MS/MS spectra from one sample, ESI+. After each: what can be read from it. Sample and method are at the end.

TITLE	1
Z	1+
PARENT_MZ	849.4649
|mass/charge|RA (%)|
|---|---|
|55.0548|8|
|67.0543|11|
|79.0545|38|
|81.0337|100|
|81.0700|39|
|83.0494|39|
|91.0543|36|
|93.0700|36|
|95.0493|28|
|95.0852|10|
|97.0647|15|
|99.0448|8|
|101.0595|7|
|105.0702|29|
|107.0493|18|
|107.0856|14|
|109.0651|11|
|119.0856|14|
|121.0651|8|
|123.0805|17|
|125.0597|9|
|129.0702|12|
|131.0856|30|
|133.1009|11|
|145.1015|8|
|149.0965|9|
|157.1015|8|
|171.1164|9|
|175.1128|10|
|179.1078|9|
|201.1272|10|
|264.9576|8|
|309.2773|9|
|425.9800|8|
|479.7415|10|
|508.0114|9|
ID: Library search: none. Formula: undetermined. Low-mass fragments fit 171.1164 C13H15+, 157.1015 C12H13+, 149.0965 C10H13O+, 145.1015 C11H13+, 133.1009 C10H13+, 131.0856 C10H11+, 129.0702 C10H9+, 125.0597 C7H9O2+, 123.0805 C8H11O+, 121.0651 C8H9O+, 119.0856 C9H11+, 109.0651 C7H9O+, 107.0856 C8H11+, 107.0493 C7H7O+, 105.0702 C8H9+, 101.0595 C5H9O2+, 99.0448 C5H7O2+, 97.0647 C6H9O+, 95.0852 C7H11+, 95.0493 C6H7O+, 93.0700 C7H9+, 91.0543 C7H7+, 83.0494 C5H7O+, 81.0700 C6H9+, 81.0337 C5H5O+, 79.0545 C6H7+, 67.0543 C5H7+, 55.0548 C4H7+. Retention time: 3.3 min.

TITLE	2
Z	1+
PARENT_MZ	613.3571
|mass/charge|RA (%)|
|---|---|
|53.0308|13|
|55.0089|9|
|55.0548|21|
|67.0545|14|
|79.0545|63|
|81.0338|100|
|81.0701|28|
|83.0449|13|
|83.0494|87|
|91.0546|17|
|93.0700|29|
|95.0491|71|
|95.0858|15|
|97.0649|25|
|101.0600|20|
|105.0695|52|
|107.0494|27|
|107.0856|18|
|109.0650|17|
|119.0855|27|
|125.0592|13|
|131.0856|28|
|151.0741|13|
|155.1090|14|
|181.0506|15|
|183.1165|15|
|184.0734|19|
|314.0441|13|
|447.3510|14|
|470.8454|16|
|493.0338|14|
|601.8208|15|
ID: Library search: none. Candidate ion formulas, none certain: C32H53O11+ 0.80. If right, neutral C32H52O11, [M+H]+. If C32H53O11+: fragments: 183.1165 C14H15+, 181.0506 C9H9O4+, 131.0856 C10H11+, 125.0592 C7H9O2+, 119.0855 C9H11+, 109.0650 C7H9O+, 107.0856 C8H11+, 107.0494 C7H7O+, 105.0695 C8H9+, 101.0600 C5H9O2+, 97.0649 C6H9O+, 95.0858 C7H11+, 95.0491 C6H7O+, 93.0700 C7H9+, 91.0546 C7H7+, 83.0494 C5H7O+, 81.0701 C6H9+, 81.0338 C5H5O+, 79.0545 C6H7+, 67.0545 C5H7+, 55.0548 C4H7+. Retention time: 3.3 min.

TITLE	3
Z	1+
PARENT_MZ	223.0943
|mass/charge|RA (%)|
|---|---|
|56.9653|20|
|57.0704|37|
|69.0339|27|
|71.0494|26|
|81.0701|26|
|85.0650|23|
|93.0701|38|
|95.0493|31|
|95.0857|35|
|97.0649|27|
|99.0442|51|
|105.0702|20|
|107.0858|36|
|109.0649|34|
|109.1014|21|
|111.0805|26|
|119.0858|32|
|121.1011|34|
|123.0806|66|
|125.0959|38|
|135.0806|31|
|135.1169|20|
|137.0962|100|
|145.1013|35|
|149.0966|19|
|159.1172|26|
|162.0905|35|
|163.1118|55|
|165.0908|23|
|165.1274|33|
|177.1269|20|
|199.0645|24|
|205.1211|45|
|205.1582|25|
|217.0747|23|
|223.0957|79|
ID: Tentative composition C10H16NaO4+. The call may need more than this one scan. (p = 0.68). Retention time: 3.5 min.
Fragment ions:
- 57.0704 C4H9+
- 69.0339 C4H5O+
- 71.0494 C4H7O+
- 81.0701 C6H9+
- 85.0650 C5H9O+
- 93.0701 C7H9+
- 95.0493 C6H7O+
- 95.0857 C7H11+
- 97.0649 C6H9O+
- 99.0442 C5H7O2+
- 105.0702 C8H9+
- 107.0858 C8H11+
- 109.0649 C7H9O+
- 109.1014 C8H13+
- 111.0805 C7H11O+
- 119.0858 C9H11+
- 121.1011 C9H13+
- 123.0806 C8H11O+
- 125.0959 C8H13O+
- 135.0806 C9H11O+
- 137.0962 C9H13O+
- 149.0966 C10H13O+
- 165.0908 C10H13O2+
- 223.0957 precursor

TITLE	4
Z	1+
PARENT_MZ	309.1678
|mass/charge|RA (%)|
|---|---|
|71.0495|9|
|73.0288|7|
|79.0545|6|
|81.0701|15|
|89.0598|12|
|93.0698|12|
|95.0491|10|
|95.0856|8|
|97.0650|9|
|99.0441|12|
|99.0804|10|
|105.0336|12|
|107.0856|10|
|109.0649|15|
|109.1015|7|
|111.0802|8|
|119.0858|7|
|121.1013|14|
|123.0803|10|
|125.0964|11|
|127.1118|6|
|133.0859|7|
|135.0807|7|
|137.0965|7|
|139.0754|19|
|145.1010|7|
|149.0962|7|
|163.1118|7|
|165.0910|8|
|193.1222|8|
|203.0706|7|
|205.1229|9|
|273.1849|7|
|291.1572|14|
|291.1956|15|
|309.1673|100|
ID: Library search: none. Candidate ion formulas, none certain: C15H26NaO5+ 0.14. Losses from the precursor: H2O to 291.1572. Low-mass fragments fit 163.1118 C11H15O+, 149.0962 C10H13O+, 145.1010 C11H13+, 137.0965 C9H13O+, 133.0859 C6H13O3+, 127.1118 C8H15O+, 125.0964 C8H13O+, 123.0803 C8H11O+, 121.1013 C9H13+, 119.0858 C9H11+, 111.0802 C7H11O+, 109.1015 C8H13+, 109.0649 C7H9O+, 107.0856 C8H11+, 99.0804 C6H11O+, 99.0441 C5H7O2+, 97.0650 C6H9O+, 95.0856 C7H11+, 95.0491 C6H7O+, 93.0698 C7H9+, 89.0598 C4H9O2+, 81.0701 C6H9+, 79.0545 C6H7+, 73.0288 C3H5O2+, 71.0495 C4H7O+. Retention time: 3.5 min.

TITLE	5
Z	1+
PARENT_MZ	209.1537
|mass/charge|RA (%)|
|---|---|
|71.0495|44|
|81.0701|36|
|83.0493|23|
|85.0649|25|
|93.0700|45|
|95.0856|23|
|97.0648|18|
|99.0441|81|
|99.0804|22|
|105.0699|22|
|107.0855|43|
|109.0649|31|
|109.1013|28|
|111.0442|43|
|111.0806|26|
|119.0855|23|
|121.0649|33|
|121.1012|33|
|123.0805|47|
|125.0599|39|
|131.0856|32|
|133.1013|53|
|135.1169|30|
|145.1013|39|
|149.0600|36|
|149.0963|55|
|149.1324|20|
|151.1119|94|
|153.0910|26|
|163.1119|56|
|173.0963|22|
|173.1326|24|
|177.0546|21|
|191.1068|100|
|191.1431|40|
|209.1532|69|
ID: Likely formula C13H20O2 ([M+H]+, ion C13H21O2+). (p = 0.82). Retention time: 3.5 min.
Fragment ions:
- 71.0495 C4H7O+
- 81.0701 C6H9+
- 83.0493 C5H7O+
- 85.0649 C5H9O+
- 93.0700 C7H9+
- 95.0856 C7H11+
- 97.0648 C6H9O+
- 99.0441 C5H7O2+
- 99.0804 C6H11O+
- 105.0699 C8H9+
- 107.0855 C8H11+
- 109.0649 C7H9O+
- 109.1013 C8H13+
- 111.0442 C6H7O2+
- 111.0806 C7H11O+
- 119.0855 C9H11+
- 121.0649 C8H9O+
- 121.1012 C9H13+
- 123.0805 C8H11O+
- 125.0599 C7H9O2+
- 131.0856 C10H11+
- 133.1013 C10H13+
- 135.1169 C10H15+
- 145.1013 C11H13+
- 149.0963 C10H13O+
- 149.1324 C11H17+
- 151.1119 C10H15O+
- 153.0910 C9H13O2+
- 163.1119 C11H15O+
- 173.1326 C13H17+
- 191.1431 C13H19O+
- 209.1532 precursor

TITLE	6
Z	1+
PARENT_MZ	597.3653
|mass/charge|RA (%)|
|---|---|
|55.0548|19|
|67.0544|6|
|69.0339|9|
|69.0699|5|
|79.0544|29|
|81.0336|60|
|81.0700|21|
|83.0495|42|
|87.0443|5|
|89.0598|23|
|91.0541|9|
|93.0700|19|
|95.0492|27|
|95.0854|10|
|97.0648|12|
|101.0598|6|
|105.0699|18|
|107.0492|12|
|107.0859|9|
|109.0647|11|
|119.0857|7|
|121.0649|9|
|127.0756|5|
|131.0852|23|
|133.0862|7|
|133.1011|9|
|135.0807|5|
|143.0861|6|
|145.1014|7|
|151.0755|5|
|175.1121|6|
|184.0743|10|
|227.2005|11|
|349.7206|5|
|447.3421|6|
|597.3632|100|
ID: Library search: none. Formula: undetermined. Low-mass fragments fit 145.1014 C11H13+, 143.0861 C11H11+, 135.0807 C9H11O+, 133.1011 C10H13+, 133.0862 C6H13O3+, 131.0852 C10H11+, 127.0756 C7H11O2+, 121.0649 C8H9O+, 119.0857 C9H11+, 109.0647 C7H9O+, 107.0859 C8H11+, 107.0492 C7H7O+, 105.0699 C8H9+, 101.0598 C5H9O2+, 97.0648 C6H9O+, 95.0854 C7H11+, 95.0492 C6H7O+, 93.0700 C7H9+, 91.0541 C7H7+, 89.0598 C4H9O2+, 87.0443 C4H7O2+, 83.0495 C5H7O+, 81.0700 C6H9+, 81.0336 C5H5O+, 79.0544 C6H7+, 69.0699 C5H9+, 69.0339 C4H5O+, 67.0544 C5H7+, 55.0548 C4H7+. Retention time: 3.5 min.

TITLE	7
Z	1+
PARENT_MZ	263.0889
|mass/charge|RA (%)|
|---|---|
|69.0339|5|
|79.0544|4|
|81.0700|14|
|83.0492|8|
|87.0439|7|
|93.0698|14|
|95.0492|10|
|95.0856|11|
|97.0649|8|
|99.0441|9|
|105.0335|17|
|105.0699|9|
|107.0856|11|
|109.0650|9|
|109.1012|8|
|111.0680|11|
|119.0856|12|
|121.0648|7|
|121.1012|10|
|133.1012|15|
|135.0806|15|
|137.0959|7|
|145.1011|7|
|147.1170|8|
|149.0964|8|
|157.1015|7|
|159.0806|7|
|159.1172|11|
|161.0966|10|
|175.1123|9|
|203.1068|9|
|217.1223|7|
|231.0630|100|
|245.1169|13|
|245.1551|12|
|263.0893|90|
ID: Tentative composition C12H16NaO5+. (p = 0.84). Retention time: 3.6 min.
Fragment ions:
- 69.0339 C4H5O+
- 79.0544 C6H7+
- 81.0700 C6H9+
- 83.0492 C5H7O+
- 87.0439 C4H7O2+
- 93.0698 C7H9+
- 95.0492 C6H7O+
- 95.0856 C7H11+
- 97.0649 C6H9O+
- 99.0441 C5H7O2+
- 105.0335 C7H5O+
- 105.0699 C8H9+
- 107.0856 C8H11+
- 109.0650 C7H9O+
- 109.1012 C8H13+
- 119.0856 C9H11+
- 121.0648 C8H9O+
- 121.1012 C9H13+
- 133.1012 C10H13+
- 135.0806 C9H11O+
- 137.0959 C9H13O+
- 145.1011 C11H13+
- 149.0964 C10H13O+
- 159.0806 C11H11O+
- 161.0966 C11H13O+
- 231.0630 C11H12NaO4+
- 263.0893 precursor

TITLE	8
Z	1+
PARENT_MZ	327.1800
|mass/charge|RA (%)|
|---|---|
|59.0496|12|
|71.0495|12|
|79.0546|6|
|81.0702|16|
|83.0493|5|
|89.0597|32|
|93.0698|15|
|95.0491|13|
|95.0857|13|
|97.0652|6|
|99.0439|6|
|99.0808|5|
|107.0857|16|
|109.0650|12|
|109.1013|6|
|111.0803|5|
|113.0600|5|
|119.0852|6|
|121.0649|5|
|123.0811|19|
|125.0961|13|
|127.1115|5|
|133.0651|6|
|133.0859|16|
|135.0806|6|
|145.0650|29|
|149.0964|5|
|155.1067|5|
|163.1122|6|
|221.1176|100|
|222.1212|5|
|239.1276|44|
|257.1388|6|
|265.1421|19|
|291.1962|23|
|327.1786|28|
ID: Likely formula C17H26O6 ([M+H]+, ion C17H27O6+). (p = 0.79). Retention time: 3.8 min.
Fragment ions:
- 59.0496 C3H7O+
- 71.0495 C4H7O+
- 79.0546 C6H7+
- 81.0702 C6H9+
- 83.0493 C5H7O+
- 89.0597 C4H9O2+
- 93.0698 C7H9+
- 95.0491 C6H7O+
- 95.0857 C7H11+
- 97.0652 C6H9O+
- 99.0439 C5H7O2+
- 99.0808 C6H11O+
- 107.0857 C8H11+
- 109.0650 C7H9O+
- 109.1013 C8H13+
- 111.0803 C7H11O+
- 113.0600 C6H9O2+
- 119.0852 C9H11+
- 121.0649 C8H9O+
- 123.0811 C8H11O+
- 125.0961 C8H13O+
- 127.1115 C8H15O+
- 133.0651 C9H9O+
- 133.0859 C6H13O3+
- 135.0806 C9H11O+
- 145.0650 C10H9O+
- 149.0964 C10H13O+
- 155.1067 C9H15O2+
- 163.1122 C11H15O+
- 221.1176 C13H17O3+
- 239.1276 C13H19O4+
- 257.1388 C13H21O5+
- 327.1786 precursor

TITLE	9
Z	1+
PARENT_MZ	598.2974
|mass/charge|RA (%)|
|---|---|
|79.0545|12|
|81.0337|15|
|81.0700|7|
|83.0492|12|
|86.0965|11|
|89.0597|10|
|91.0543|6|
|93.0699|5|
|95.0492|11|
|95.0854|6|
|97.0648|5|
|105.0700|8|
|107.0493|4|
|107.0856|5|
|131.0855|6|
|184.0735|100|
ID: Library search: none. Candidate ion formulas, none certain: C26H49NO12P+ 0.36; C31H45NNaO9+ 0.12. Low-mass fragments fit 131.0855 C10H11+, 107.0856 C8H11+, 105.0700 C8H9+, 97.0648 C6H9O+, 95.0854 C7H11+, 95.0492 C6H7O+, 93.0699 C7H9+, 91.0543 C7H7+, 89.0597 C4H9O2+, 86.0965 C5H12N+, 83.0492 C5H7O+, 81.0700 C6H9+, 81.0337 C5H5O+, 79.0545 C6H7+. Retention time: 3.9 min.

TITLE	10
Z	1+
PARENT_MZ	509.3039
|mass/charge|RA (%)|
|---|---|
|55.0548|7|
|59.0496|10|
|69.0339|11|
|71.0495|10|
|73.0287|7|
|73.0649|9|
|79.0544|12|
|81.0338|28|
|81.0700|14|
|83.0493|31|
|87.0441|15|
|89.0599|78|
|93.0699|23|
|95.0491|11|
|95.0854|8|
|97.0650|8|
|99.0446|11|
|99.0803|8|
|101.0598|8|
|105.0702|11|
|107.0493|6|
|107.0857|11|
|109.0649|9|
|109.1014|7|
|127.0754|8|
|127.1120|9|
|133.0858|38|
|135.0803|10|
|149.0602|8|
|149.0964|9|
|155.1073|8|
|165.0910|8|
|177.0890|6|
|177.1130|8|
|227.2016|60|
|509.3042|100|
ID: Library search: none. Formula: undetermined. Low-mass fragments fit 155.1073 C9H15O2+, 149.0964 C10H13O+, 135.0803 C9H11O+, 133.0858 C6H13O3+, 127.1120 C8H15O+, 127.0754 C7H11O2+, 109.1014 C8H13+, 109.0649 C7H9O+, 107.0857 C8H11+, 107.0493 C7H7O+, 105.0702 C8H9+, 101.0598 C5H9O2+, 99.0803 C6H11O+, 99.0446 C5H7O2+, 97.0650 C6H9O+, 95.0854 C7H11+, 95.0491 C6H7O+, 93.0699 C7H9+, 89.0599 C4H9O2+, 87.0441 C4H7O2+, 83.0493 C5H7O+, 81.0700 C6H9+, 81.0338 C5H5O+, 79.0544 C6H7+, 73.0649 C4H9O+, 73.0287 C3H5O2+, 71.0495 C4H7O+, 69.0339 C4H5O+, 59.0496 C3H7O+, 55.0548 C4H7+. Retention time: 3.9 min.

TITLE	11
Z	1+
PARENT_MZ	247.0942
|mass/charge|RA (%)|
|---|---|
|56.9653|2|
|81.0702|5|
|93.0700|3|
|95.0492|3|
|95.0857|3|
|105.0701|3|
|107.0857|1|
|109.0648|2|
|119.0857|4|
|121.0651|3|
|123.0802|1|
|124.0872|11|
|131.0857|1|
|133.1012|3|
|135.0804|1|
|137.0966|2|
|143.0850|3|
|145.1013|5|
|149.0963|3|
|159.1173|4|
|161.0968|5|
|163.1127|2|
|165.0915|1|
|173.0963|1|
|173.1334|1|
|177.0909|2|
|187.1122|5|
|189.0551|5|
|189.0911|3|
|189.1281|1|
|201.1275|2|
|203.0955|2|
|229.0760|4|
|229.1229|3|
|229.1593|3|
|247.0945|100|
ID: Tentative composition C12H16NaO4+. This scan alone may not settle the call. (p = 0.75). Retention time: 3.9 min.
Fragment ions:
- 81.0702 C6H9+
- 93.0700 C7H9+
- 95.0492 C6H7O+
- 95.0857 C7H11+
- 105.0701 C8H9+
- 107.0857 C8H11+
- 109.0648 C7H9O+
- 119.0857 C9H11+
- 121.0651 C8H9O+
- 123.0802 C8H11O+
- 131.0857 C10H11+
- 133.1012 C10H13+
- 135.0804 C9H11O+
- 137.0966 C9H13O+
- 143.0850 C11H11+
- 145.1013 C11H13+
- 149.0963 C10H13O+
- 161.0968 C11H13O+
- 163.1127 C11H15O+
- 165.0915 C10H13O2+
- 173.0963 C12H13O+
- 177.0909 C11H13O2+
- 189.0911 C12H13O2+
- 247.0945 precursor

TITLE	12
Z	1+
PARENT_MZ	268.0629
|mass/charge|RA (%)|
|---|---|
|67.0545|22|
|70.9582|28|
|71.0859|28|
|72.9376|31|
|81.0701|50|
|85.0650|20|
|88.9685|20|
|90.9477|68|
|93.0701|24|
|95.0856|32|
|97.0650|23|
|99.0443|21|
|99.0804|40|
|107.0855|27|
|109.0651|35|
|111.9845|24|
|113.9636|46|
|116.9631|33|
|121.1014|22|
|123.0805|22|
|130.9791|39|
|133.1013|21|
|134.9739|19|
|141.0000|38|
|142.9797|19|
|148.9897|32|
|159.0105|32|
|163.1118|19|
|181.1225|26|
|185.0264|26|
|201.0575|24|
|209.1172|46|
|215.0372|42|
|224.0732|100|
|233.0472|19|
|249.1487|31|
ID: Probably not a sample metabolite as such: iron adduct ion, FeC11H18NO3+. This scan alone may not settle the call. (p = 0.86). Retention time: 4.0 min.

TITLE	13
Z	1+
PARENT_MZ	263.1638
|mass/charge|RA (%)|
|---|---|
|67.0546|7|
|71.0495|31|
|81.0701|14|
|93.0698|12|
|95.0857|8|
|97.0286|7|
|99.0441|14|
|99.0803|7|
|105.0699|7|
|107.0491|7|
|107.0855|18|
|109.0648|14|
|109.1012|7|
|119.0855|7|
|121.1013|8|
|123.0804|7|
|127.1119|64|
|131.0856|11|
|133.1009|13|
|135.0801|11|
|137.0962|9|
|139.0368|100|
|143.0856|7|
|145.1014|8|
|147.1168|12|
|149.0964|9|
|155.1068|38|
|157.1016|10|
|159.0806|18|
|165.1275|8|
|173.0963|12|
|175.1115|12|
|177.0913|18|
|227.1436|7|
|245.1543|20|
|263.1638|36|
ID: Ion formula C16H23O3+; adduct and structure open. (p = 1.00). Retention time: 4.0 min.
Fragment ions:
- 67.0546 C5H7+
- 71.0495 C4H7O+
- 81.0701 C6H9+
- 93.0698 C7H9+
- 95.0857 C7H11+
- 97.0286 C5H5O2+
- 99.0441 C5H7O2+
- 99.0803 C6H11O+
- 105.0699 C8H9+
- 107.0491 C7H7O+
- 107.0855 C8H11+
- 109.0648 C7H9O+
- 109.1012 C8H13+
- 119.0855 C9H11+
- 121.1013 C9H13+
- 123.0804 C8H11O+
- 127.1119 C8H15O+
- 131.0856 C10H11+
- 133.1009 C10H13+
- 135.0801 C9H11O+
- 137.0962 C9H13O+
- 143.0856 C11H11+
- 145.1014 C11H13+
- 147.1168 C11H15+
- 149.0964 C10H13O+
- 155.1068 C9H15O2+
- 157.1016 C12H13+
- 159.0806 C11H11O+
- 165.1275 C11H17O+
- 173.0963 C12H13O+
- 175.1115 C12H15O+
- 177.0913 C11H13O2+
- 227.1436 C16H19O+
- 245.1543 C16H21O2+
- 263.1638 precursor

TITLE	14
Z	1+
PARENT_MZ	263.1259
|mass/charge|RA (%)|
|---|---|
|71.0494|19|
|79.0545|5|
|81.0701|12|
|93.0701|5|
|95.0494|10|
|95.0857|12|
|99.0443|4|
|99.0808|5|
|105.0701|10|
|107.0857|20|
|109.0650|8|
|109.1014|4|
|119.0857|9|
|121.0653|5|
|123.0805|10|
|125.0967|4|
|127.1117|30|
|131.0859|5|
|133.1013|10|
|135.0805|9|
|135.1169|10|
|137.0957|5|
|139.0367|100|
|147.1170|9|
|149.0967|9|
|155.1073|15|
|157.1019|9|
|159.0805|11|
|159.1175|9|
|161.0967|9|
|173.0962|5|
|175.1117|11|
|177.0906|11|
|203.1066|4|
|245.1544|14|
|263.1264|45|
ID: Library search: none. Formula: undetermined. Low-mass fragments fit 155.1073 C9H15O2+, 149.0967 C10H13O+, 147.1170 C11H15+, 135.1169 C10H15+, 135.0805 C9H11O+, 133.1013 C10H13+, 127.1117 C8H15O+, 123.0805 C8H11O+, 119.0857 C9H11+, 109.0650 C7H9O+, 107.0857 C8H11+, 105.0701 C8H9+, 95.0857 C7H11+, 95.0494 C6H7O+, 81.0701 C6H9+, 71.0494 C4H7O+. Retention time: 4.0 min.

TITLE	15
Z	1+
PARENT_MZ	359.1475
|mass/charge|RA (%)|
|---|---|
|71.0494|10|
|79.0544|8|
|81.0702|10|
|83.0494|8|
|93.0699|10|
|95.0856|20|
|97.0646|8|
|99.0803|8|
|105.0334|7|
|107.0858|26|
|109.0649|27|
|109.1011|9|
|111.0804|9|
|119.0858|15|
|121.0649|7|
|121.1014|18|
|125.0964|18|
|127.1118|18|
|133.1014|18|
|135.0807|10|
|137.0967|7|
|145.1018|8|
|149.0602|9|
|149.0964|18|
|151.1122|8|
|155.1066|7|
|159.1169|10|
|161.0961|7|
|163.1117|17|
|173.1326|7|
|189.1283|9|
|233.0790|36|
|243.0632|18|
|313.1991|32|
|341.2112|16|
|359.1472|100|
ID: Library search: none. Formula: undetermined. Low-mass fragments fit 173.1326 C13H17+, 163.1117 C11H15O+, 159.1169 C12H15+, 155.1066 C9H15O2+, 151.1122 C10H15O+, 149.0964 C10H13O+, 145.1018 C11H13+, 137.0967 C9H13O+, 135.0807 C9H11O+, 133.1014 C10H13+, 127.1118 C8H15O+, 125.0964 C8H13O+, 121.1014 C9H13+, 121.0649 C8H9O+, 119.0858 C9H11+, 111.0804 C7H11O+, 109.1011 C8H13+, 109.0649 C7H9O+, 107.0858 C8H11+, 99.0803 C6H11O+, 97.0646 C6H9O+, 95.0856 C7H11+, 93.0699 C7H9+, 83.0494 C5H7O+, 81.0702 C6H9+, 79.0544 C6H7+, 71.0494 C4H7O+. Retention time: 4.0 min.

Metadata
Mass spectrometer: Q Exactive
Run type: blank
Method: C18 RP-UHPLC Q Exactive positive
Dataset: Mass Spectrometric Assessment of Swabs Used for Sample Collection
